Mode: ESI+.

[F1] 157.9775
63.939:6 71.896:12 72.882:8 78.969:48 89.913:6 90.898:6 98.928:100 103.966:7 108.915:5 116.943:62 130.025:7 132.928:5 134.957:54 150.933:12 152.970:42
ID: Likely inorganic or metal-containing ion. Retention time: 1.2 min.

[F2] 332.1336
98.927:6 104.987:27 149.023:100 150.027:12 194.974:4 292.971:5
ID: Ion formula probably C14H22NO8+. Retention time: 1.6 min.
Annotated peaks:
- 149.023 = C8H5O3+

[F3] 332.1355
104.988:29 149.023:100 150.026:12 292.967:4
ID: Ion formula probably C14H22NO8+. Retention time: 3.0 min.
Annotated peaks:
- 149.023 = C8H5O3+

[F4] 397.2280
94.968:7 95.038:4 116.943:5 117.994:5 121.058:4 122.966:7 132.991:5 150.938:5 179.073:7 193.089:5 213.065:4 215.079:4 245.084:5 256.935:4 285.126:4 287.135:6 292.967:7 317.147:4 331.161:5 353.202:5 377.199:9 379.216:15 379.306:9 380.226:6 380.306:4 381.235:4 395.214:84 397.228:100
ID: Ion C27H29N2O+, likely [M+H]+ of C27H28N2O; structure open. Retention time: 3.9 min.

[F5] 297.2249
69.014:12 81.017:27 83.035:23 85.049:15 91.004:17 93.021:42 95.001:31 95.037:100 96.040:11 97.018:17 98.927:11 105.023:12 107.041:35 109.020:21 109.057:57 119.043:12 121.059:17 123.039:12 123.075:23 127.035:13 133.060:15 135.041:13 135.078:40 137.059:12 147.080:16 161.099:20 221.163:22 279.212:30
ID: No confident match or formula. Retention time: 4.4 min.

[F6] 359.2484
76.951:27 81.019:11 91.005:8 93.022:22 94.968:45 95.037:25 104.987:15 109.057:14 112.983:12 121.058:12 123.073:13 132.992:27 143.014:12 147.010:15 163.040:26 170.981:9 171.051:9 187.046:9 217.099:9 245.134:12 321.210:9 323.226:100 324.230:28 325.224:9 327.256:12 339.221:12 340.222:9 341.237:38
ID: Mass differences fit H2O to 341.237, 2 H2O to 323.226. Retention time: 4.6 min.

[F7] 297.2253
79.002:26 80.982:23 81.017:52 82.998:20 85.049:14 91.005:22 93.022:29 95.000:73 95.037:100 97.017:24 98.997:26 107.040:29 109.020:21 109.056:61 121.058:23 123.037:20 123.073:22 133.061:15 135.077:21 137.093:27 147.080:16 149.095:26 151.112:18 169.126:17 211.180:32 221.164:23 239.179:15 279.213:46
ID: Mass differences fit H2O to 279.213. Retention time: 5.0 min.

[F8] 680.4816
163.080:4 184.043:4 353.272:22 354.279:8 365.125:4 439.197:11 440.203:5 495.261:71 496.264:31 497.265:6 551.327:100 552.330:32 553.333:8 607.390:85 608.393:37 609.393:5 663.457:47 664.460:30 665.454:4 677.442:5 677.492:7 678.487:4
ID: Ion formula probably C42H67NO4P+. Likely class: Organic phosphoric acids and derivatives. Retention time: 6.2 min.
Annotated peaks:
- 664.460 = C42H65O4P+•
- 663.457 = C42H64O4P+ (NH3 lost)
- 607.390 = C38H56O4P+ (C4H11N lost)
- 551.327 = C34H48O4P+
- 354.279 = C24H36NO+
- 353.272 = C24H35NO+•

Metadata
MS platform: impact HD
Run type: blank
Study: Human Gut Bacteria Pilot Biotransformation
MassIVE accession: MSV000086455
